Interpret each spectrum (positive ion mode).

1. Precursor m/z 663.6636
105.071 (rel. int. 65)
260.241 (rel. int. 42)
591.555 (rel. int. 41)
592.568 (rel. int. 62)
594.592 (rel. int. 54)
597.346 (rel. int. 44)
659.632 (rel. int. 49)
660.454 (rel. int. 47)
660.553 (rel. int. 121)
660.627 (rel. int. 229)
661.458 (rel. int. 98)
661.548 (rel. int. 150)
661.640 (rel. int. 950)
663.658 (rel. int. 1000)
Likely inorganic or metal-containing ion. Estimated probability 0.80. RT 806 s.

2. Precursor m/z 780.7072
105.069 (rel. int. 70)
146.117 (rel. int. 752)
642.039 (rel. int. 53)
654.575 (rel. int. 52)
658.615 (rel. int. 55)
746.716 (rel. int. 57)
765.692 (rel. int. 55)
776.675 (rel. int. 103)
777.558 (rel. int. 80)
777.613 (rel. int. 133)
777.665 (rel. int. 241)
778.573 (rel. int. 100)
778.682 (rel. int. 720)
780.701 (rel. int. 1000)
Best ion formula, uncertain: C48H94NO6+. RT 782 s.

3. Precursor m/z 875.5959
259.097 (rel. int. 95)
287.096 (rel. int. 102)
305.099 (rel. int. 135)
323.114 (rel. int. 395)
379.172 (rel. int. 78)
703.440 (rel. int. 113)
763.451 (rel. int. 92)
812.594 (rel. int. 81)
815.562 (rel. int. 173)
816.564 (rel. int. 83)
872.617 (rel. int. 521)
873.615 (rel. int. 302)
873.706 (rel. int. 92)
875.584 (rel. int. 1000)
Best ion formula, uncertain: C48H84NaO12+. Estimated probability 0.57. RT 807 s.
Assigned peaks: 287.096 C9H19O10+ | 703.440 C38H64NaO10+ | 815.562 C46H80NaO10+ | 875.584 precursor

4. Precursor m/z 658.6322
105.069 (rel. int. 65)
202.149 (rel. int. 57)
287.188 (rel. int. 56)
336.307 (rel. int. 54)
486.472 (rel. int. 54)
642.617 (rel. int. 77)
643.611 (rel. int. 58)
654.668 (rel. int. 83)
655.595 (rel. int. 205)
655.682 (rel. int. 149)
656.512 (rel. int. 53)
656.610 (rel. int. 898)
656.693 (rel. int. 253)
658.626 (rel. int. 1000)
Likely inorganic or metal-containing ion. Estimated probability 0.80. RT 817 s.

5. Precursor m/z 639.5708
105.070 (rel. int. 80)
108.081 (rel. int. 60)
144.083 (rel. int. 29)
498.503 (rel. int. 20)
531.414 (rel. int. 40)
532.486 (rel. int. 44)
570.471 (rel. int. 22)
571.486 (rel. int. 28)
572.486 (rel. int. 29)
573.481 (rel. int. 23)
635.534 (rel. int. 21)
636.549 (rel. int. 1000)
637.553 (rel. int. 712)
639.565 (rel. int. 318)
Likely inorganic or metal-containing ion. Estimated probability 0.80. RT 763 s.

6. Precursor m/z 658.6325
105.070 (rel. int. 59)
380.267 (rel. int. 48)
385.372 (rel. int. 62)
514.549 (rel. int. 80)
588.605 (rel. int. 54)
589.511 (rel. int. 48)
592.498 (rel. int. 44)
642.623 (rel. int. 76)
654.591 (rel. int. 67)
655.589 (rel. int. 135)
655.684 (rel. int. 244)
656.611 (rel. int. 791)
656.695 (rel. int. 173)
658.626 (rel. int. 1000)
Likely inorganic or metal-containing ion. Estimated probability 0.80. RT 815 s.

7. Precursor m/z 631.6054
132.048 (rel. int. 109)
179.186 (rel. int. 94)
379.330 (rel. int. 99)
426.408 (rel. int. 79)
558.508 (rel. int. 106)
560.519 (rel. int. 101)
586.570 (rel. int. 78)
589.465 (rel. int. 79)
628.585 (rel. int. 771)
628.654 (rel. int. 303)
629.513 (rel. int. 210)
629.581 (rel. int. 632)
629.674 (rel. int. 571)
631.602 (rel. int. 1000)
Likely inorganic or metal-containing ion. Estimated probability 0.80. RT 828 s.

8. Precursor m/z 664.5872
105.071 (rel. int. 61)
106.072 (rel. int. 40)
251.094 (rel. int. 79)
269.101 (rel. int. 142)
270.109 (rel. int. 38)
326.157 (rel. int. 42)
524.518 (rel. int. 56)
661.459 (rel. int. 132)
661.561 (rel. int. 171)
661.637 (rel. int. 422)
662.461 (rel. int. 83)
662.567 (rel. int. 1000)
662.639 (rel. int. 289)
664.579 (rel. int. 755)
Likely inorganic or metal-containing ion. Estimated probability 0.80. RT 775 s.

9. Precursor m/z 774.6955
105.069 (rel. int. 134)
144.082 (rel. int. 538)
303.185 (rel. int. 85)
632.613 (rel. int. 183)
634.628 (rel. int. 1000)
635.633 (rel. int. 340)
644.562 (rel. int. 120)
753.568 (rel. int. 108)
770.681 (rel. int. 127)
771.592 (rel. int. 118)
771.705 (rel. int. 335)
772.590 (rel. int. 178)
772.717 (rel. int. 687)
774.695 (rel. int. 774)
Best ion formula, uncertain: C49H92NO5+. Estimated probability 0.70. RT 821 s.
Assigned peaks: 105.069 C8H9+ | 644.562 C41H74NO4+ | 774.695 precursor

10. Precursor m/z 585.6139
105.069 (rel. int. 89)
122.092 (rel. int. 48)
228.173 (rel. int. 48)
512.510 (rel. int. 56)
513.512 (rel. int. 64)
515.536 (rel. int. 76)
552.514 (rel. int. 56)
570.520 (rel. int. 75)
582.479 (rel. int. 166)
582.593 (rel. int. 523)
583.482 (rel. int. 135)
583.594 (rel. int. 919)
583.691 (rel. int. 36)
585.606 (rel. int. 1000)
Likely inorganic or metal-containing ion. Estimated probability 0.80. RT 770 s.

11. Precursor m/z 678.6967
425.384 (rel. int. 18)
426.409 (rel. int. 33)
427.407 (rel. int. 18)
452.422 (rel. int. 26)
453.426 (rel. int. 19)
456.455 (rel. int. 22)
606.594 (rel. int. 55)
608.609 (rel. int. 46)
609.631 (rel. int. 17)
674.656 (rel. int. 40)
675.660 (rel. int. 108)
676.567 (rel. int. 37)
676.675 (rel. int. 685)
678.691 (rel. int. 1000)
Likely inorganic or metal-containing ion. Estimated probability 0.80. RT 823 s.

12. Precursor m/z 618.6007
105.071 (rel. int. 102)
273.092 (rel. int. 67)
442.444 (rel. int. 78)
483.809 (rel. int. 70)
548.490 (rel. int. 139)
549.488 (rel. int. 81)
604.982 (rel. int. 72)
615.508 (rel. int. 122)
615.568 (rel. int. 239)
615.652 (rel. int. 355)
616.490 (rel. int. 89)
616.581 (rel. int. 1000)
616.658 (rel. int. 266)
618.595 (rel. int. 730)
Likely inorganic or metal-containing ion. Estimated probability 0.80. RT 813 s.

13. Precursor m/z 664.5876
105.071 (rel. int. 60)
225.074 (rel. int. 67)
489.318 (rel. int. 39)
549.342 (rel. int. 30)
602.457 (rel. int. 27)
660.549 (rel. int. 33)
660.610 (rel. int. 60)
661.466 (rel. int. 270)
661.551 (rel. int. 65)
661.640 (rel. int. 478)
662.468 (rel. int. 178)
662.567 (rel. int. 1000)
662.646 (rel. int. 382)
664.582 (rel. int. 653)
Likely inorganic or metal-containing ion. Estimated probability 0.80. RT 789 s.

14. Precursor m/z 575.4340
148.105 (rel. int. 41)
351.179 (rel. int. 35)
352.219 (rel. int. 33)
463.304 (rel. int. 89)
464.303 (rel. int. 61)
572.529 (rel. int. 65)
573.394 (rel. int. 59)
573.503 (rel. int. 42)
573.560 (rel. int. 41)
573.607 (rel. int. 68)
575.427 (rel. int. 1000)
Best ion formula, uncertain: C33H60NaO6+. This scan alone may not settle the call. RT 794 s.

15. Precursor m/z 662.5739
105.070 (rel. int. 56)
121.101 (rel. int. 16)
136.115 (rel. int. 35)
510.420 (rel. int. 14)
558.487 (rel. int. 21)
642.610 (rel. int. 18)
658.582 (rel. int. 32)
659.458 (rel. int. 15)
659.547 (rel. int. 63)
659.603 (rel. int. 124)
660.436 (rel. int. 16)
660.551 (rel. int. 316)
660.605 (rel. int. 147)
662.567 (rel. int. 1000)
Best ion formula, uncertain: C41H76NO5+. RT 763 s.

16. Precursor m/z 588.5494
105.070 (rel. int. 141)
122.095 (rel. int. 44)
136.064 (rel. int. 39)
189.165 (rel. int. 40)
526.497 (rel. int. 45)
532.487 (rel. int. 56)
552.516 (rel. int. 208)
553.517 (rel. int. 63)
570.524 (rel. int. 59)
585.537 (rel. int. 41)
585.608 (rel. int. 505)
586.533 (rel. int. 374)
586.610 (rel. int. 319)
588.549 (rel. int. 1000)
Likely inorganic or metal-containing ion. Estimated probability 0.80. RT 774 s.

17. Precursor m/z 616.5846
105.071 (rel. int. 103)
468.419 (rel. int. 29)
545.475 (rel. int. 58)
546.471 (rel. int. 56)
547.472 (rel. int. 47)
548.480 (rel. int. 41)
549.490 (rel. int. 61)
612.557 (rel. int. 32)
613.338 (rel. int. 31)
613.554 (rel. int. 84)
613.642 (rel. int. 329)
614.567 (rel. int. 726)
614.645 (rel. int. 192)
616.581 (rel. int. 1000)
Likely inorganic or metal-containing ion. Estimated probability 0.80. RT 779 s.

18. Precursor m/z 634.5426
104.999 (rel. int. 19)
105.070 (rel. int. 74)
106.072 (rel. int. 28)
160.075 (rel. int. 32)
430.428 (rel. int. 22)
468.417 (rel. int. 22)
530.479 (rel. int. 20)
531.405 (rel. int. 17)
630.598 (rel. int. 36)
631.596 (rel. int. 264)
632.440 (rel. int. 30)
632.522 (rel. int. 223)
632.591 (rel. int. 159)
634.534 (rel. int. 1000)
Likely inorganic or metal-containing ion. Estimated probability 0.80. RT 761 s.

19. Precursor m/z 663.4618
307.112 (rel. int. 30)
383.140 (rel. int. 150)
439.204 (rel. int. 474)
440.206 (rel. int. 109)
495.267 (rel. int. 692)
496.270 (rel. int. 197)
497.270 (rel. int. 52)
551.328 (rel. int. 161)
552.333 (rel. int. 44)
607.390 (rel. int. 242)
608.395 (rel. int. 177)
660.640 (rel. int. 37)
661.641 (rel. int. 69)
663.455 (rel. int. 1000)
Likely Tris(2,4-di-tert-butylphenyl)phosphate, CC(C)(C)c1ccc(OP(=O)(Oc2ccc(C(C)(C)C)cc2C(C)(C)C)Oc2ccc(C(C)(C)C)cc2C(C)(C)C)c(C(C)(C)C)c1 (C42H63O4P, [M+H]+). Likely class: Organic phosphoric acids and derivatives. Estimated probability 0.83. RT 842 s.
Structure candidates for C42H63O4P [M+H]+, most likely first: 0.83 Tris(2,4-di-tert-butylphenyl)phosphate, CC(C)(C)c1ccc(OP(=O)(Oc2ccc(C(C)(C)C)cc2C(C)(C)C)Oc2ccc(C(C)(C)C)cc2C(C)(C)C)c(C(C)(C)C)c1 | 0.17 other
Assigned peaks: 383.140 C22H24O4P+ | 439.204 C26H32O4P+ | 495.267 C30H40O4P+ | 551.328 C34H48O4P+ | 607.390 C38H56O4P+ | 663.455 precursor

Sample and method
Organism or sample type: Cyanobacteria
Mass spectrometer: maXis
Preparation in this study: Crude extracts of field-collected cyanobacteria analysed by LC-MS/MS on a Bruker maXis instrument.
Method: maXis LC-MS/MS
Material: field-collected marine cyanobacteria crude extract
Project: Marine Cyanobacteria of Panamanian and Red Sea Origin
Accession: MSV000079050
